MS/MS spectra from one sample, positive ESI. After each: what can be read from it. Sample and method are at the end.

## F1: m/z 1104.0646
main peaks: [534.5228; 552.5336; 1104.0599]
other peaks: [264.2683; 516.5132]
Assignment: Ion formula probably C70H139N2O6+. Some main peaks are unassigned, so the spectrum may be mixed. tR 7.2 min.

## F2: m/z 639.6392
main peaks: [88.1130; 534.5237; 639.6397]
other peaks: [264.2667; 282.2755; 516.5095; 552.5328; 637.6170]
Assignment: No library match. Candidate ion formulas, none certain: C40H83N2O3+ (42% of fragment height). Low-mass fragments fit 88.1130 C5H14N+. tR 7.3 min.

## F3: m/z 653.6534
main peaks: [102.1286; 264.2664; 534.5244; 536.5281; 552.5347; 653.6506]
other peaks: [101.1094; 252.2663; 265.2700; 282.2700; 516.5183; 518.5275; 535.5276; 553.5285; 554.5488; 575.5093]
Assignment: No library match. Candidate ion formulas, none certain: C41H85N2O3+ (36% of fragment height). Low-mass fragments fit 102.1286 C6H16N+. tR 7.3 min.

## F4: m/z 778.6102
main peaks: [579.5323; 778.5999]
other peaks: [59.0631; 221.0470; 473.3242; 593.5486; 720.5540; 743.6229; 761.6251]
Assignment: Tentatively the lipid HexCer 38:1;O2 (C44H85NO8, [M+Na]+). Another ion of the same compound would help confirm this. Estimated probability 0.68. tR 7.4 min.

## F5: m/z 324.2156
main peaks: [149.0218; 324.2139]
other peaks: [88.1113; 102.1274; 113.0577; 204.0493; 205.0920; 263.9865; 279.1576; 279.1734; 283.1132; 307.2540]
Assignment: The ion is C18H30NO4+. A better scan would help confirm this. tR 7.4 min.

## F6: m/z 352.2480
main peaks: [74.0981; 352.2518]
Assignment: The ion is C20H34NO4+. A better scan would help confirm this. tR 7.4 min.

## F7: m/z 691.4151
main peaks: [301.1406 [C16H22NaO4+]; 413.2655 [C24H38NaO4+]; 691.4152 [C40H60NaO8+ (precursor)]]
Assignment: Ion formula probably C40H60NaO8+. Estimated probability 0.81. tR 7.4 min.

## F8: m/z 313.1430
main peaks: [91.0546 [C7H7+]; 149.0227 [C8H5O3+]; 205.0850 [C12H13O3+]; 313.1414 [C19H21O4+ (precursor)]]
other peaks: [121.0283 [C7H5O2+]; 239.0705 [C15H11O3+]; 296.2174]
Assignment: Likely Benzyl butyl phthalate, CCCCOC(=O)c1ccccc1C(=O)OCc1ccccc1 or a close isomer (C19H20O4, [M+H]+). Estimated probability 0.72. tR 7.4 min.
Possible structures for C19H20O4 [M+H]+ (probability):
- 72% Benzyl butyl phthalate, CCCCOC(=O)c1ccccc1C(=O)OCc1ccccc1
- 28% none of these

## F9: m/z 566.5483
main peaks: [264.2665; 493.3908; 548.5427 [C36H70NO2+]; 566.5479 [C36H72NO3+ (precursor)]]
other peaks: [195.1009; 278.2744; 278.2878; 282.2720; 465.3854; 465.4054; 530.5159; 549.4421; 549.4771]
Assignment: Tentatively the lipid Cer 36:1;O2 (C36H71NO3, [M+H]+). Estimated probability 0.64. tR 7.6 min.

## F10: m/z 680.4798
main peaks: [551.3269 [C34H48O4P+]; 607.3887 [C38H56O4P+]; 663.4503 [C42H64O4P+]]
other peaks: [439.2022 [C26H32O4P+]; 495.2647 [C30H40O4P+]; 680.4766 [C42H67NO4P+ (precursor)]]
Assignment: [M+NH4]+ of C42H63O4P; best candidate, uncertain: Tris(2,4-di-tert-butylphenyl)phosphate, CC(C)(C)c1ccc(OP(=O)(Oc2ccc(C(C)(C)C)cc2C(C)(C)C)Oc2ccc(C(C)(C)C)cc2C(C)(C)C)c(C(C)(C)C)c1. Class: Organic phosphoric acids and derivatives. Estimated probability 0.61. tR 7.7 min.
Possible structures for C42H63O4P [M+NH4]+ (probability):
- 61% Tris(2,4-di-tert-butylphenyl)phosphate, CC(C)(C)c1ccc(OP(=O)(Oc2ccc(C(C)(C)C)cc2C(C)(C)C)Oc2ccc(C(C)(C)C)cc2C(C)(C)C)c(C(C)(C)C)c1
- 4% tris(3,5-ditert-butylphenyl) phosphate, CC(C)(C)c1cc(OP(=O)(Oc2cc(C(C)(C)C)cc(C(C)(C)C)c2)Oc2cc(C(C)(C)C)cc(C(C)(C)C)c2)cc(C(C)(C)C)c1
- 35% none of these

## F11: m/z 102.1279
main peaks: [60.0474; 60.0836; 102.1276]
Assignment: Ion formula probably C6H16N+. Some main peaks are unassigned, so the spectrum may be mixed. tR 7.7 min.

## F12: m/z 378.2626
main peaks: [100.1129 [C6H14N+]; 378.2622 [C22H36NO4+ (precursor)]]
other peaks: [83.0873; 88.1151; 255.9817; 257.9750; 261.0524; 284.9616; 297.0165; 318.2675; 325.2153; 343.2267 [C22H31O3+]]
Assignment: Likely formula C22H35NO4 ([M+H]+, ion C22H36NO4+). A better scan would help confirm this. Estimated probability 0.90. tR 7.7 min.
Possible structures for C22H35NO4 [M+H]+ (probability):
- 11% CCCCCCCCOC(=O)c1ccccc1C(=O)OCCN(CC)CC
- 89% none of these

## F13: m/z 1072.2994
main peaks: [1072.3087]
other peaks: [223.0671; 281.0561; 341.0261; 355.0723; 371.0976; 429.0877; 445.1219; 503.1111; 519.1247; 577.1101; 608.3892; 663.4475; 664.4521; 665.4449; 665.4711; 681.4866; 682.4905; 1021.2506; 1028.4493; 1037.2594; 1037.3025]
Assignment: Likely siloxane background ion. A better scan would help confirm this. Estimated probability 0.93. tR 7.8 min.

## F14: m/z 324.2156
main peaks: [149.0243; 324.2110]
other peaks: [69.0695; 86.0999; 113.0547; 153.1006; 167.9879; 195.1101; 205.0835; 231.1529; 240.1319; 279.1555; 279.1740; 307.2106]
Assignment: Ion formula probably C18H30NO4+. A better scan would help confirm this. tR 7.8 min.

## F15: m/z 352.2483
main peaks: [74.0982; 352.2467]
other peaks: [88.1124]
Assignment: The ion is C20H34NO4+. A better scan would help confirm this. tR 7.8 min.

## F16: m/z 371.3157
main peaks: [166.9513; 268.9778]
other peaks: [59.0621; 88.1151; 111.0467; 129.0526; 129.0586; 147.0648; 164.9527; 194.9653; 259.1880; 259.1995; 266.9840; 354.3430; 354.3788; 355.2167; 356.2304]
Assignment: Ion formula probably C22H43O4+. The call may need more than this one scan. Some main peaks are unassigned, so the spectrum may be mixed. tR 7.8 min.

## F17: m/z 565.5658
main peaks: [565.5626 [C36H73N2O2+ (precursor)]]
other peaks: [175.1335; 281.2947 [C18H37N2+]; 282.2782 [C18H36NO+]; 299.3098; 309.3245 [C20H41N2+]; 310.3093 [C20H40NO+]; 327.3361 [C20H43N2O+]; 483.8670; 547.5294; 547.5444; 563.7354]
Assignment: Likely N-[2-(hexadecanoylamino)ethyl]octadecanamide, CCCCCCCCCCCCCCCCCC(=O)NCCNC(=O)CCCCCCCCCCCCCCC or a close isomer (C36H72N2O2, [M+H]+). Estimated probability 0.73. tR 7.8 min.
Possible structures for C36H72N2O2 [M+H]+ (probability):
- 73% N-[2-(hexadecanoylamino)ethyl]octadecanamide, CCCCCCCCCCCCCCCCCC(=O)NCCNC(=O)CCCCCCCCCCCCCCC
- 27% none of these

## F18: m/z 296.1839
main peaks: [149.0239 [C8H5O3+]]
other peaks: [121.0289; 205.0866; 279.1608]
Assignment: Likely Dibutyl phthalate, CCCCOC(=O)c1ccccc1C(=O)OCCCC or a close isomer (C16H22O4, [M+NH4]+). Estimated probability 0.90. tR 7.8 min.
Possible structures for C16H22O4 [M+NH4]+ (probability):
- 45% Dibutyl phthalate, CCCCOC(=O)c1ccccc1C(=O)OCCCC
- 3% Diisobutyl phthalate, CC(C)COC(=O)c1ccccc1C(=O)OCC(C)C
- 52% none of these

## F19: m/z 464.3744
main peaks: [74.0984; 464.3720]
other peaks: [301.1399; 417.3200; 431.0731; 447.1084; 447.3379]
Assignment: Ion formula probably C28H50NO4+. A better scan would help confirm this. tR 7.8 min.

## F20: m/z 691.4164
main peaks: [301.1412 [C16H22NaO4+]; 413.2664; 691.4158 [C40H60NaO8+ (precursor)]]
Assignment: Ion formula probably C40H60NaO8+. A better scan would help confirm this. Estimated probability 0.88. tR 7.8 min.

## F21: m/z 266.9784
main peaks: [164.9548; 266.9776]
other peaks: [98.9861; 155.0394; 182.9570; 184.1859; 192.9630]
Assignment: Likely inorganic or metal-containing ion. Estimated probability 0.80. tR 7.9 min.

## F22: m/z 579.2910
main peaks: [301.1408 [C16H22NaO4+]]
other peaks: [579.2913 [C32H44NaO8+ (precursor)]]
Assignment: Ion formula probably C32H44NaO8+. A better scan would help confirm this. Estimated probability 0.88. tR 8.1 min.

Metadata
Organism: Mus musculus
Run type: standard
Material: lipid standards
Strain: C57BL/6
Data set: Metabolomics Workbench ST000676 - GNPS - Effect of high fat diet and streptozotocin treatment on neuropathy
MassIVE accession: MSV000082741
